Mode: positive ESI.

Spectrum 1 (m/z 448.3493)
100.0747 5 C5H10NO+
128.0704 34 C6H10NO2+
161.1309 5 C12H17+
273.2207 6 C19H29O+
430.3312 100 C27H44NO3+
431.3357 32
Annotation: Ion formula probably C27H46NO4+. A better scan would help confirm this. Elutes at 252 s.

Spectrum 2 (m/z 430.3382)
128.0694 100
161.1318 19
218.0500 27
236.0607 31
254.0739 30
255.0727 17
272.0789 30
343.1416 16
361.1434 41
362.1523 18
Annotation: The ion is C27H44NO3+. A better scan would help confirm this. Elutes at 252 s.

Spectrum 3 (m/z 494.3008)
148.1125 7 C10H14N+
166.0858 8 C9H12NO2+
255.2087 7 C19H27+
329.1496 7
396.3278 43 C27H42NO+
397.3345 18
414.3386 100 C27H44NO2+
415.3423 24
416.3470 8
492.1983 6
Annotation: Likely formula C27H43NO5S ([M+H]+, ion C27H44NO5S+). Elutes at 255 s.

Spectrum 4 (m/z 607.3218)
124.0757 11 C7H10NO+
180.1013 100 C10H14NO2+
181.1052 11
182.0825 6
303.1703 81
304.1726 14
317.1517 7
347.1572 6
462.2055 7 C31H28NO3+
484.2444 7
Annotation: Likely formula C33H42N4O7 ([M+H]+, ion C33H43N4O7+). Likely class: Tetrapyrroles and derivatives. Elutes at 262 s.

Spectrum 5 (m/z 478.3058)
130.0652 6 C9H8N+
144.0811 4 C10H10N+
166.0847 4 C9H12NO2+
172.0756 4 C11H10NO+
295.1427 5
380.3316 100 C27H42N+
381.3361 39
398.3418 41 C27H44NO+
399.3465 7
Annotation: Ion formula probably C27H44NO4S+. Likely class: Steroids and steroid derivatives. Elutes at 268 s.

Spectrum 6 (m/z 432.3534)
84.9595 7
109.1003 7 C8H13+
112.0748 44 C6H10NO+
161.1312 13 C12H17+
166.0815 8
176.1106 7
180.1022 13 C10H14NO2+
255.2108 15 C19H27+
414.3372 100 C27H44NO2+
415.3399 27
Annotation: Tentatively CC1CNC2C(C)C3C(CC4C5CCC6CC(O)CCC6(C)C5CCC43C)OC2(O)C1 or a related isomer (C27H45NO3, [M+H]+). Likely class: Steroids and steroid derivatives. Elutes at 270 s.
Candidates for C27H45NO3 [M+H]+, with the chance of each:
- 35% CC1CNC2C(C)C3C(CC4C5CCC6CC(O)CCC6(C)C5CCC43C)OC2(O)C1
- 6% CC1CNC2(CC1O)OC1CC3C4CCC5CC(O)CCC5(C)C4CCC3(C)C1C2C
- 3% Peimine, CC1CCC2N(C1)CC1C3CC4C(CC(O)C5CC(O)CCC54C)C3CCC1C2(C)O
- 56% none of these

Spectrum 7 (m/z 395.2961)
70.0650 92 C4H8N+
98.0969 100 C6H12N+
123.0784 96 C8H11O+
149.0590 63 C9H9O2+
175.1118 68 C12H15O+
180.1025 64 C10H14NO2+
310.9153 86
Annotation: Ion formula probably C22H39N2O4+. A better scan would help confirm this. Elutes at 285 s.

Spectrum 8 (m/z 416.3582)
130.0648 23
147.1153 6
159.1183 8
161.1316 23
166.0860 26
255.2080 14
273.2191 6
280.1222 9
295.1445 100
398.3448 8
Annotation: The ion is C27H46NO2+. A better scan would help confirm this. Elutes at 301 s.

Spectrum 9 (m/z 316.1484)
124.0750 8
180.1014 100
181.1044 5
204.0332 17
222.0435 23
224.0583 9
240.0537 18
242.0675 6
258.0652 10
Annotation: Probably not a sample metabolite as such: calcium adduct ion, CaC13H26NO5+. Elutes at 321 s.

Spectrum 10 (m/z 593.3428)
124.0753 8 C7H10NO+
180.1017 100 C10H14NO2+
181.1045 12
303.1701 52
304.1729 10
343.1654 11
344.1717 7 C22H22N3O+
468.2494 8
Annotation: Ion formula probably C33H45N4O6+. A better scan would help confirm this. Elutes at 322 s.
Candidates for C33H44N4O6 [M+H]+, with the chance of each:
- 37% Urobilinogen, CCC1=C(C)C(Cc2[nH]c(Cc3[nH]c(CC4NC(=O)C(C)=C4CC)c(C)c3CCC(=O)O)c(CCC(=O)O)c2C)NC1=O
- 3% CCC1=C(C)C(Cc2[nH]c(Cc3[nH]c(CC4NC(=O)C(CC)=C4C)c(C)c3CCC(=O)O)c(CCC(=O)O)c2C)NC1=O
- 60% none of these

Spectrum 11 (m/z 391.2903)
105.0682 56 C8H9+
107.0851 55 C8H11+
147.1156 57 C11H15+
159.1152 57 C12H15+
161.1326 100 C12H17+
213.1654 49
309.2581 67 C23H33+
327.2689 66 C23H35O+
337.2537 52 C24H33O+
355.2645 59 C24H35O2+
Annotation: Likely formula C24H38O4 ([M+H]+, ion C24H39O4+). Likely class: Steroids and steroid derivatives. Elutes at 327 s.
Candidates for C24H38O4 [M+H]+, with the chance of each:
- 30% 3alpha,12beta-Dihydroxy-5beta-chol-9(11)-en-24-oic Acid, CC(CCC(=O)O)C1CCC2C3CCC4CC(O)CCC4(C)C3=CC(O)C12C
- 8% 7beta-Hydroxy-12-oxo-5beta-cholan-24-oic Acid, CC(CCC(=O)O)C1CCC2C3C(O)CC4CCCCC4(C)C3CC(=O)C12C
- 5% 3a,7k-chenodeoxy-cholic-acid, CC(CCC(=O)O)C1CCC2C3C(=O)CC4CC(O)CCC4(C)C3CCC12C
- 4% CC(CC(O)C(=O)O)C1CCC2C3CCC4CCCCC4(C)C3CC(=O)C12C
- 53% none of these

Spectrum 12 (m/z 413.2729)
109.0995 41
119.0860 33 C9H11+
145.1014 56 C11H13+
149.1337 74
159.1150 49
161.1306 51
171.1178 38 C13H15+
187.1494 40
357.2753 73
411.2273 100
Annotation: Ion formula probably C24H38NaO4+. Likely class: Steroids and steroid derivatives. This ion alone may not settle the call. Elutes at 338 s.

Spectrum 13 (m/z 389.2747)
107.0854 26 C8H11+
119.0849 32 C9H11+
133.1014 33 C10H13+
145.1011 73 C11H13+
147.1163 100 C11H15+
159.1155 23 C12H15+
185.1312 25 C14H17+
199.1469 55 C15H19+
213.1635 41 C16H21+
325.2534 49 C23H33O+
Annotation: Tentatively 3,12-Diketocholanic acid, CC(CCC(=O)O)C1CCC2C3CCC4CC(=O)CCC4(C)C3CC(=O)C12C (C24H36O4, [M+H]+). Likely class: Steroids and steroid derivatives. Elutes at 345 s.
Candidates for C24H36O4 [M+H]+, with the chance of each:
- 67% 3,12-Diketocholanic acid, CC(CCC(=O)O)C1CCC2C3CCC4CC(=O)CCC4(C)C3CC(=O)C12C
- 3% 7,12-Dioxo-5beta-cholan-24-oic acid, CC(CCC(=O)O)C1CCC2C3C(=O)CC4CCCCC4(C)C3CC(=O)C12C
- 30% none of these

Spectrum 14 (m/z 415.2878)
107.0850 23 C8H11+
109.0991 24
133.0997 27
149.1325 22 C11H17+
161.1323 25 C12H17+
357.2779 76
395.2261 28
396.2299 32
413.2403 88
413.2635 100
Annotation: Ion formula probably C24H40NaO4+. Likely class: Steroids and steroid derivatives. A better scan would help confirm this. Elutes at 360 s.

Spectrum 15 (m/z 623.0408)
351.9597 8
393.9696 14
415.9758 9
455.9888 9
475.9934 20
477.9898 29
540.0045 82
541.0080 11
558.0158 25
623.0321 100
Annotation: Likely inorganic or metal-containing ion. A better scan would help confirm this. Elutes at 383 s.

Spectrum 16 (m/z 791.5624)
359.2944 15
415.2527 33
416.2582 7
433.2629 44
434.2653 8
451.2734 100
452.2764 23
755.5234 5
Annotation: The ion is C48H80KO6+. This ion alone may not settle the call. Much of the strong signal is not assigned to this ion. Elutes at 416 s.

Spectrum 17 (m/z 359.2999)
81.0697 48 C6H9+
93.0694 58 C7H9+
95.0847 89 C7H11+
107.0858 76 C8H11+
109.1012 56 C8H13+
121.1007 84 C9H13+
133.1011 27 C10H13+
135.1168 100 C10H15+
149.1319 50 C11H17+
163.1478 24 C12H19+
Annotation: Tentatively Lithocholic acid, CC(CCC(=O)O)C1CCC2C3CCC4CC(O)CCC4(C)C3CCC12C (C24H40O3, [M+H-H2O]+). Elutes at 417 s.
Candidates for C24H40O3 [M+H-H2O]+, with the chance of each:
- 60% Lithocholic acid, CC(CCC(=O)O)C1CCC2C3CCC4CC(O)CCC4(C)C3CCC12C
- 4% CC(CCC(=O)O)C1CCC2C3CCC4CCCC(O)C4(C)C3CCC12C
- 3% 7alpha-Hydroxy-5beta-cholan-24-oic Acid, CC(CCC(=O)O)C1CCC2C3C(O)CC4CCCCC4(C)C3CCC12C
- 33% none of these

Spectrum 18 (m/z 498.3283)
124.0385 62 C6H6NO2+
397.2388 30
398.2440 5
415.2518 37
416.2574 9
431.2442 5
433.2623 58
434.2657 15
451.2735 100
452.2733 14 C28H38NO4+
Annotation: Likely formula C30H43NO5 ([M+H]+, ion C30H44NO5+). Likely class: Steroids and steroid derivatives. A better scan would help confirm this. Elutes at 420 s.
Candidates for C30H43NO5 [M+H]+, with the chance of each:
- 8% CC(CCC(=O)O)C1CCC2C3C(O)CC4CC(OC(=O)c5ccncc5)CCC4(C)C3CCC12C (in silico)
- 5% CC(CCC(=O)O)C1CCC2C3C(O)CC4CC(OC(=O)c5cccnc5)CCC4(C)C3CCC12C (in silico)
- 4% CC(CCC(=O)O)C1CCC2C3CCC4CC(OC(=O)c5ccncc5)CCC4(C)C3CC(O)C12C (in silico)
- 83% none of these

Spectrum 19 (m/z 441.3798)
95.0851 100 C7H11+
107.0848 85 C8H11+
109.1004 68 C8H13+
119.0852 61 C9H11+
121.1011 75 C9H13+
133.1008 85 C10H13+
135.1170 70 C10H15+
163.1471 58 C12H19+
175.1488 64 C13H19+
229.1958 67 C17H25+
Annotation: The ion is C30H49O2+. Likely class: Prenol lipids. A better scan would help confirm this. Elutes at 437 s.

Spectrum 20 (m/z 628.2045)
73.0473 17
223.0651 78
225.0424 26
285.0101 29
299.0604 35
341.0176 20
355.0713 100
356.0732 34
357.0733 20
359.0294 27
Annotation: Likely siloxane background ion. Elutes at 540 s.

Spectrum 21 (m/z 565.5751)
281.2926 14 C18H37N2+
282.2796 75 C18H36NO+
283.2874 13
299.3029 19 C18H39N2O+
300.3112 10
309.3278 23 C20H41N2+
310.3096 100 C20H40NO+
311.3152 17
327.3387 17 C20H43N2O+
328.3402 11
Annotation: Likely N-[2-(hexadecanoylamino)ethyl]octadecanamide, CCCCCCCCCCCCCCCCCC(=O)NCCNC(=O)CCCCCCCCCCCCCCC or a close isomer (C36H72N2O2, [M+H]+). Elutes at 582 s.
Candidates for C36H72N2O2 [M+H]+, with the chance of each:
- 72% N-[2-(hexadecanoylamino)ethyl]octadecanamide, CCCCCCCCCCCCCCCCCC(=O)NCCNC(=O)CCCCCCCCCCCCCCC
- 28% none of these

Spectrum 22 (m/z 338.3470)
69.0695 84 C5H9+
79.0545 32 C6H7+
81.0688 43 C6H9+
83.0846 100 C6H11+
93.0688 46 C7H9+
95.0838 52 C7H11+
97.0639 32 C6H9O+
97.1005 63 C7H13+
107.0849 40 C8H11+
121.1012 49 C9H13+
Annotation: Ion formula probably C22H44NO+. A better scan would help confirm this. Elutes at 585 s.

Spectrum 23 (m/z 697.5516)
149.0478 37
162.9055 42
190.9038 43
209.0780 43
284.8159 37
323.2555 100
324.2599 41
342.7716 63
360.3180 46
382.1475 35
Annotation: Likely inorganic or metal-containing ion. A better scan would help confirm this. Elutes at 587 s.

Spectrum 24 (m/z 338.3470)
69.0697 87 C5H9+
83.0852 100 C6H11+
93.0690 66 C7H9+
95.0851 71 C7H11+
97.0641 41 C6H9O+
97.1003 72 C7H13+
107.0848 42 C8H11+
114.0911 42 C6H12NO+
121.1001 61 C9H13+
135.1153 65 C10H15+
Annotation: Likely formula C22H43NO ([M+H]+, ion C22H44NO+). A better scan would help confirm this. Elutes at 614 s.

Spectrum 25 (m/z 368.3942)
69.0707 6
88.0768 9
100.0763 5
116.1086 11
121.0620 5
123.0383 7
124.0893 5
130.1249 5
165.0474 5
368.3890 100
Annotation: Ion formula probably C24H50NO+. A better scan would help confirm this. Elutes at 623 s.

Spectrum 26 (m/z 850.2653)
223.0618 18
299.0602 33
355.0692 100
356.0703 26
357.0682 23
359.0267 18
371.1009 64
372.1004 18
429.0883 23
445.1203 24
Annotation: Likely siloxane background ion. Elutes at 626 s.

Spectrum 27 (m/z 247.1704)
66.0337 13 C4H4N+
83.0638 5
107.0598 17 C6H7N2+
124.0867 100 C6H10N3+
148.0875 13 C8H10N3+
176.8528 5
Annotation: Ion formula probably C12H19N6+. Elutes at 665 s.

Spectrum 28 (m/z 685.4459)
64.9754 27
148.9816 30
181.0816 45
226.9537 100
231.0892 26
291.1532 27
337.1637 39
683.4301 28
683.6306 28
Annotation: Ion formula probably C42H63NaO4P+. This ion alone may not settle the call. Elutes at 672 s.

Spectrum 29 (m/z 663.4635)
90.9785 10
439.2029 19 C26H32O4P+
440.2013 12
495.2654 100 C30H40O4P+
496.2709 21
551.3295 70 C34H48O4P+
552.3364 24
607.3897 42 C38H56O4P+
608.3922 18
663.4595 26
Annotation: [M+H]+ of C42H63O4P, probably Tris(2,4-di-tert-butylphenyl)phosphate, CC(C)(C)c1ccc(OP(=O)(Oc2ccc(C(C)(C)C)cc2C(C)(C)C)Oc2ccc(C(C)(C)C)cc2C(C)(C)C)c(C(C)(C)C)c1. Likely class: Organic phosphoric acids and derivatives. Elutes at 674 s.
Candidates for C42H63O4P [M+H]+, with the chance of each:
- 83% Tris(2,4-di-tert-butylphenyl)phosphate, CC(C)(C)c1ccc(OP(=O)(Oc2ccc(C(C)(C)C)cc2C(C)(C)C)Oc2ccc(C(C)(C)C)cc2C(C)(C)C)c(C(C)(C)C)c1
- 17% none of these

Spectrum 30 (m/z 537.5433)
82.9453 6
200.9499 4
226.9656 5
281.2981 11
282.2782 100 C18H36NO+
283.2825 28
284.2844 5
299.3072 23 C18H39N2O+
315.1841 4
535.3116 5
Annotation: Tentatively N-[2-(hexadecanoylamino)ethyl]hexadecanamide, CCCCCCCCCCCCCCCC(=O)NCCNC(=O)CCCCCCCCCCCCCCC or a related isomer (C34H68N2O2, [M+H]+). Likely class: Fatty Acyls. Elutes at 686 s.
Candidates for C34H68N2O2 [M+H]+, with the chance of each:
- 61% N-[2-(hexadecanoylamino)ethyl]hexadecanamide, CCCCCCCCCCCCCCCC(=O)NCCNC(=O)CCCCCCCCCCCCCCC
- 39% none of these

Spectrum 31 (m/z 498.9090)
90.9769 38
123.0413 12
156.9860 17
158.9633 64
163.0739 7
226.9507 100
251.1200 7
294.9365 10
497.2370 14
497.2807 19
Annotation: Likely inorganic or metal-containing ion. Elutes at 693 s.

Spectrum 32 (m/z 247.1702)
83.0590 8 C4H7N2+
107.0606 16 C6H7N2+
124.0869 100 C6H10N3+
125.0879 6
148.0859 22 C8H10N3+
Annotation: Ion formula probably C12H19N6+. Elutes at 698 s.

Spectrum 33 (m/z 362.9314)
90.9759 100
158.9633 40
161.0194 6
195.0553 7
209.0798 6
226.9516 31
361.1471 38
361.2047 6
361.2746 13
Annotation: Likely inorganic or metal-containing ion. Elutes at 715 s.

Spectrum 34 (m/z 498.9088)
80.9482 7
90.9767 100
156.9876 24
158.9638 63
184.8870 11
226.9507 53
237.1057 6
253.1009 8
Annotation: Probably not a sample metabolite as such: salt cluster ion, C7H3O10F6Na6+. Elutes at 724 s.

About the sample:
Organism: Homo sapiens
MS platform: maXis
Preparation in this study: Fecal extracts analysed by C18 reversed-phase UHPLC coupled to a high-resolution Q-Exactive mass spectrometer.
Clinical group: Crohn's disease
Material: feces
Title: IBD Severity Part 2 Human Samples
Repository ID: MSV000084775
